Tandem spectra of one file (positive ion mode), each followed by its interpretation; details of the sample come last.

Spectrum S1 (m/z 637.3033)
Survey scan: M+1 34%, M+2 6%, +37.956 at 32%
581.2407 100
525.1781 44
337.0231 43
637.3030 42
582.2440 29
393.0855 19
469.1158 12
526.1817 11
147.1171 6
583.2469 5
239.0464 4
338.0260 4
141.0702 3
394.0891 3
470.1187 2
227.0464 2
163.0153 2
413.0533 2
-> Best ion formula, uncertain: C33H51O8P2+. Estimated probability 0.58. It comes off at 76 s. CE 15.
Fragment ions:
147.1171 C11H15+
239.0464 C11H12O4P+
337.0231 C11H15O8P2+
393.0855 C15H23O8P2+
469.1158 C21H27O8P2+ (C12H24 lost)
525.1781 C25H35O8P2+ (C8H16 lost)
581.2407 C29H43O8P2+ (C4H8 lost)
637.3030 C33H51O8P2+ (precursor)
Ranked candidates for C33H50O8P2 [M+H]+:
0.45 CC(C)(C)c1ccc(OP2(=O)OCC3(CO2)COP(=O)(Oc2ccc(C(C)(C)C)cc2C(C)(C)C)OC3)c(C(C)(C)C)c1
0.55 other

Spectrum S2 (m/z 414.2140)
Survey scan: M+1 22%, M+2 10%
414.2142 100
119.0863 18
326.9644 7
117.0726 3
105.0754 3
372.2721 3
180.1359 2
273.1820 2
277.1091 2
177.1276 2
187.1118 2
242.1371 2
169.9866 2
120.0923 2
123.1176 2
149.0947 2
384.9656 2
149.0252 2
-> Best ion formula, uncertain: C21H33KN3O3+. Another ion of the same compound would help confirm this. It comes off at 83 s. CE 15.

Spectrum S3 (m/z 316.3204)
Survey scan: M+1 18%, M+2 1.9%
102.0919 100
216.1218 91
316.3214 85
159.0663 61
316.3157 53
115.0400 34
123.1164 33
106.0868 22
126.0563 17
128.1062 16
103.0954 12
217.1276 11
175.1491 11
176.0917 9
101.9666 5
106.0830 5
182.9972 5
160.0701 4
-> Best ion formula, uncertain: C19H42NO2+. It comes off at 83 s. CE 15.

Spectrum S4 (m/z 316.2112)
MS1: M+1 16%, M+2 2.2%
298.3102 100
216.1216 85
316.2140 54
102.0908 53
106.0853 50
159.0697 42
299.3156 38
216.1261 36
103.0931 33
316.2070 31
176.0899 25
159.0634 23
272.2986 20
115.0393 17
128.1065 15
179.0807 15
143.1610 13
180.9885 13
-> Best ion formula, uncertain: C16H30NO5+. A better scan would help confirm this. It comes off at 86 s. CE 15.

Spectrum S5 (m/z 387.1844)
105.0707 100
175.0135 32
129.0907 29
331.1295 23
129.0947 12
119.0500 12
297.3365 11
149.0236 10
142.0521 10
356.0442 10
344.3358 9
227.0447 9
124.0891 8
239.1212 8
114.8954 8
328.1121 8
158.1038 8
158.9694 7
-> Small ions: 129.0907 C7H13O2+. Formula: undetermined. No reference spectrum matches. It comes off at 87 s. CE 15.

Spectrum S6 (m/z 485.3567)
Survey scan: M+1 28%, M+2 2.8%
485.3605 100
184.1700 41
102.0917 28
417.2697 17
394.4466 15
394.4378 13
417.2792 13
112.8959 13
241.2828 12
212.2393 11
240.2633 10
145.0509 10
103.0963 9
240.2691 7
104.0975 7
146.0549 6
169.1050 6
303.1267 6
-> The ion is C26H49N2O6+. A better scan would help confirm this. It comes off at 87 s. CE 15.

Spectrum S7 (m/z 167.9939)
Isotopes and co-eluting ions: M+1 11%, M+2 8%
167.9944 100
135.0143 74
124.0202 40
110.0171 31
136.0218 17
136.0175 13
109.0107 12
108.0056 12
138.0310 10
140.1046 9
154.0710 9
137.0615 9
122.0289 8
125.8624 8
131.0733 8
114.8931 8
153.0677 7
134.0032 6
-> The ion is C7H6NS2+. A better scan would help confirm this. It comes off at 90 s. CE 15.

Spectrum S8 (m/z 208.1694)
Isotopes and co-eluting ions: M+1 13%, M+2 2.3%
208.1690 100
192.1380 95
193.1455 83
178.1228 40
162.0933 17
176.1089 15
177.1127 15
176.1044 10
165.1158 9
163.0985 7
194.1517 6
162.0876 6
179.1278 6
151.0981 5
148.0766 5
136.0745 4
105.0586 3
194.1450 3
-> Best ion formula, uncertain: C13H22NO+. This spectrum alone may not be enough to confirm it. Estimated probability 0.69. It comes off at 94 s. CE 15.
Fragment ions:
178.1228 C11H16NO+ (C2H6 lost)
192.1380 C12H18NO+ (CH4 lost)
193.1455 C12H19NO+•
208.1690 C13H22NO+ (precursor)

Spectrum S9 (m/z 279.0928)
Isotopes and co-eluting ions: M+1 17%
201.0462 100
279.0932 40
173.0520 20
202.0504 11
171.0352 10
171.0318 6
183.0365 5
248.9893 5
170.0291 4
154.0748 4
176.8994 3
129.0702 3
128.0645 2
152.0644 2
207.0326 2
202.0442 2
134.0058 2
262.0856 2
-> Tentatively Triphenylphosphine oxide, O=P(c1ccccc1)(c1ccccc1)c1ccccc1 (C18H15OP, [M+H]+). Likely class: Benzene and substituted derivatives. A better scan would help confirm this. Estimated probability 0.70. It comes off at 95 s. CE 15.
Fragment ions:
201.0462 C12H10OP+ (C6H6 lost)
279.0932 C18H16OP+ (precursor)
Ranked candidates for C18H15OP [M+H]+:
0.70 Triphenylphosphine oxide, O=P(c1ccccc1)(c1ccccc1)c1ccccc1
0.30 other

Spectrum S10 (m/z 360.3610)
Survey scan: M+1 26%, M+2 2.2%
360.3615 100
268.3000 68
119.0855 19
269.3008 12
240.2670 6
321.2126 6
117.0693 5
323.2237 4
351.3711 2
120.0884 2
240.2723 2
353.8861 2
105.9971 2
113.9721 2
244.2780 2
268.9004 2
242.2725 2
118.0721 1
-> The ion is C25H46N+. A better scan would help confirm this. Estimated probability 0.95. It comes off at 97 s. CE 15.
Fragment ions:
117.0693 C9H9+
119.0855 C9H11+
268.3000 C18H38N+ (C7H8 lost)
360.3615 C25H46N+ (precursor)

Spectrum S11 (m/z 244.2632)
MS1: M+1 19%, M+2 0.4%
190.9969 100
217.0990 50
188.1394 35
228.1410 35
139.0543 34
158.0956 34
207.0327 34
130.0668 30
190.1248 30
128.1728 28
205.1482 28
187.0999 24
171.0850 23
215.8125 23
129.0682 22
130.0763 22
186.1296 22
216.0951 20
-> Formula: undetermined. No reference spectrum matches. It comes off at 104 s. CE 15.

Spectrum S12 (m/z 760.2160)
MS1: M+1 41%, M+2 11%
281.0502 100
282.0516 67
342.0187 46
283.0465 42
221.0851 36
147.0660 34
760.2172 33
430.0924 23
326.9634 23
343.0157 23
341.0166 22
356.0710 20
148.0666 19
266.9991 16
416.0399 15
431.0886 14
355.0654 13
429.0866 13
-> Reads as siloxane background ion. Estimated probability 0.95. It comes off at 104 s. CE 15.

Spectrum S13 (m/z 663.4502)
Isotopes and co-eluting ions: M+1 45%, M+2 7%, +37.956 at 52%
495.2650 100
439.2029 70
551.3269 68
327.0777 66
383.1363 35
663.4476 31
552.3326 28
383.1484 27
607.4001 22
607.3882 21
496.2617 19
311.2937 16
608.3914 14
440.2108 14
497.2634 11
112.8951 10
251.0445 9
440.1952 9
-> [M+H]+ of C42H63O4P; probably Tris(2,4-di-tert-butylphenyl)phosphate, CC(C)(C)c1ccc(OP(=O)(Oc2ccc(C(C)(C)C)cc2C(C)(C)C)Oc2ccc(C(C)(C)C)cc2C(C)(C)C)c(C(C)(C)C)c1 or a near isomer. Likely class: Organic phosphoric acids and derivatives. Estimated probability 0.74. It comes off at 109 s. CE 15.
Fragment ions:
327.0777 C18H16O4P+
439.2029 C26H32O4P+
440.2108 C26H33O4P+•
495.2650 C30H40O4P+ (C12H24 lost)
551.3269 C34H48O4P+ (C8H16 lost)
663.4476 C42H64O4P+ (precursor)
Ranked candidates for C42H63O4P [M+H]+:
0.40 Tris(2,4-di-tert-butylphenyl)phosphate, CC(C)(C)c1ccc(OP(=O)(Oc2ccc(C(C)(C)C)cc2C(C)(C)C)Oc2ccc(C(C)(C)C)cc2C(C)(C)C)c(C(C)(C)C)c1
0.60 other

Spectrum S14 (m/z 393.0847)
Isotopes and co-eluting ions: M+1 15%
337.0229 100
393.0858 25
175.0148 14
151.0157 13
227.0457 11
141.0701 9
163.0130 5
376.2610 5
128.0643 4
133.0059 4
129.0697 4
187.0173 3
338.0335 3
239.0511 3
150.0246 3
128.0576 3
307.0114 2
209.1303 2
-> Losses from the precursor: C4H8 to 337.0229. Small ions: 141.0701 C11H9+. Formula: undetermined. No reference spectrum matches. It comes off at 112 s. CE 15.

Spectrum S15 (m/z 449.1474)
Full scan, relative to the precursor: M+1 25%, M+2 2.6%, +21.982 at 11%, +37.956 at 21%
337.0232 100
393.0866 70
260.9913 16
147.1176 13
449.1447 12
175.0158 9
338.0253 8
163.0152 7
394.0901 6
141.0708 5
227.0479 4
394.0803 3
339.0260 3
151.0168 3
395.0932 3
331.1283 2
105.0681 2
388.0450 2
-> C19H31O8P2+; most likely C19H30O8P2 as [M+H]+. No structure assigned. Estimated probability 0.70. It comes off at 112 s. CE 15.
Fragment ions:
147.1176 C11H15+
163.0152 C5H8O4P+
175.0158 C6H8O4P+
260.9913 C5H11O8P2+ (C14H20 lost)
337.0232 C11H15O8P2+ (C8H16 lost)
393.0866 C15H23O8P2+ (C4H8 lost)
449.1447 C19H31O8P2+ (precursor)
Ranked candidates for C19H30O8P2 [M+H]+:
0.50 CC(C)(C)c1ccc(OP2(=O)OCC3(COP(=O)(O)OC3)CO2)c(C(C)(C)C)c1
0.50 other

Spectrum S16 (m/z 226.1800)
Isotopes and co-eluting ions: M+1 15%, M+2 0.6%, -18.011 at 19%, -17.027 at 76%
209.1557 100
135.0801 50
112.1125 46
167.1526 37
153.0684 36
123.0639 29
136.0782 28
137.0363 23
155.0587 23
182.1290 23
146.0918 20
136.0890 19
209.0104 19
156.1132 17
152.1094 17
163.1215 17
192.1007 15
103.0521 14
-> The ion is C13H24NO2+. A better scan would help confirm this. Much of the strong signal is not assigned to this ion. It comes off at 115 s. CE 15.

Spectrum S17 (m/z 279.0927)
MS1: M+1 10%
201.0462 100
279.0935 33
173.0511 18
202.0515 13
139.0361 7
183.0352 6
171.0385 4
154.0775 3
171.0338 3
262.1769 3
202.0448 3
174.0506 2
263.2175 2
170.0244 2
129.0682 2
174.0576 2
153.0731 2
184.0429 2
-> Tentatively Triphenylphosphine oxide, O=P(c1ccccc1)(c1ccccc1)c1ccccc1 (C18H15OP, [M+H]+). Likely class: Benzene and substituted derivatives. A better scan would help confirm this. Estimated probability 0.58. It comes off at 119 s. CE 15.
Fragment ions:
201.0462 C12H10OP+ (C6H6 lost)
279.0935 C18H16OP+ (precursor)
Ranked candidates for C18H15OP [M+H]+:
0.58 Triphenylphosphine oxide, O=P(c1ccccc1)(c1ccccc1)c1ccccc1
0.05 2-diphenylphosphanylphenol, Oc1ccccc1P(c1ccccc1)c1ccccc1
0.04 4-diphenylphosphanylphenol, Oc1ccc(P(c2ccccc2)c2ccccc2)cc1
0.33 other

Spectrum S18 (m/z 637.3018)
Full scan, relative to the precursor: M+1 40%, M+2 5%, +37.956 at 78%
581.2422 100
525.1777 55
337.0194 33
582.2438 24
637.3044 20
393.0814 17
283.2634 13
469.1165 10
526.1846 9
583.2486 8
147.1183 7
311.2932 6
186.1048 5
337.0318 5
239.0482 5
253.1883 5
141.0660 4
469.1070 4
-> Best ion formula, uncertain: C33H51O8P2+. It comes off at 125 s. CE 15.

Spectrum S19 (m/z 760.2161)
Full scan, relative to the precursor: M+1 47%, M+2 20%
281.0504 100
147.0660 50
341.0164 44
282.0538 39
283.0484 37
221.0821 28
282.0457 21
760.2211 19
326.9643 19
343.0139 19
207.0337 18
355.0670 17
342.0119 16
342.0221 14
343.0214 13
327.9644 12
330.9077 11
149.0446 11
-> Small ions: 149.0446 C5H9O5+, 147.0660 C7H7N4+. Formula: undetermined. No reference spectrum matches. It comes off at 135 s. CE 15.

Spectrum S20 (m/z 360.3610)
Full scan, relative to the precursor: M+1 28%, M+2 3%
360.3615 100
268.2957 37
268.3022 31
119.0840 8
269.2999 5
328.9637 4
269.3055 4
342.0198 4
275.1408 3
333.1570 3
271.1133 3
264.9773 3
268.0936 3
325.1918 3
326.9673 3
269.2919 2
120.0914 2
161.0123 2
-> The ion is C25H46N+. A better scan would help confirm this. It comes off at 140 s. CE 15.

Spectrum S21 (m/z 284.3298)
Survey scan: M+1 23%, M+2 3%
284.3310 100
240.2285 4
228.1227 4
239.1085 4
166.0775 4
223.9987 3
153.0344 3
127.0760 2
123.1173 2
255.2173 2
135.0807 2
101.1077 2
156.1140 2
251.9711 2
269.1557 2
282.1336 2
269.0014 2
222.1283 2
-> Formula: undetermined. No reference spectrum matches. It comes off at 144 s. CE 15.

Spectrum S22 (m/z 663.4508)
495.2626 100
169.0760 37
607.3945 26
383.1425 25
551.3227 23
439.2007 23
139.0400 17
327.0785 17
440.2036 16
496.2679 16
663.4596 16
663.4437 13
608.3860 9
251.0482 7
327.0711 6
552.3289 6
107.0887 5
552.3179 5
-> The ion is C42H64O4P+. A better scan would help confirm this. It comes off at 145 s. CE 15.

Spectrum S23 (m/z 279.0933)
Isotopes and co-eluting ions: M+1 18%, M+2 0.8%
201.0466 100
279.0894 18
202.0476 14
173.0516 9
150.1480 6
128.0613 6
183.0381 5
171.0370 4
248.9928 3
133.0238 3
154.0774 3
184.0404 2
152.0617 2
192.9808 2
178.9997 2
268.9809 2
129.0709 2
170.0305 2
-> Likely Triphenylphosphine oxide, O=P(c1ccccc1)(c1ccccc1)c1ccccc1 (C18H15OP, [M+H]+). Likely class: Benzene and substituted derivatives. A better scan would help confirm this. Estimated probability 0.75. It comes off at 152 s. CE 15.
Fragment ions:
201.0466 C12H10OP+ (piece *P(=O)(c1ccccc1)c1ccccc1)
Ranked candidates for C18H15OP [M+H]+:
0.75 Triphenylphosphine oxide, O=P(c1ccccc1)(c1ccccc1)c1ccccc1
0.25 other

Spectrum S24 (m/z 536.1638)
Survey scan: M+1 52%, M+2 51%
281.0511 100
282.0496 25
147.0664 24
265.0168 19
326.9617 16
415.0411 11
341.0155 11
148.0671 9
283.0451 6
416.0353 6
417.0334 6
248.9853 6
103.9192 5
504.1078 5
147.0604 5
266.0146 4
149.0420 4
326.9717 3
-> Reads as siloxane background ion. A better scan would help confirm this. Estimated probability 0.93. It comes off at 162 s. CE 15.

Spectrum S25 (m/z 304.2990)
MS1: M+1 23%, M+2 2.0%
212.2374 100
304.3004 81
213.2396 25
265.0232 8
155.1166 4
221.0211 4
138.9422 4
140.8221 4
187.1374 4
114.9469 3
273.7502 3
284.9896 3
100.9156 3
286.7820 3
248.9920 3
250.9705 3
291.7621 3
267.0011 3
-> Tentatively Benzododecinium, CCCCCCCCCCCC[N+](C)(C)Cc1ccccc1 or a related isomer (C21H38N, [M]+). Likely class: Benzene and substituted derivatives. Estimated probability 0.55. It comes off at 168 s. CE 15.
Fragment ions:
212.2374 C14H30N+ (C7H8 lost)
304.3004 C21H38N+ (precursor)
Ranked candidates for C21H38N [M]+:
0.34 Benzododecinium, CCCCCCCCCCCC[N+](C)(C)Cc1ccccc1
0.66 other

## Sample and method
MS platform: Waters SYNAPT G2-S
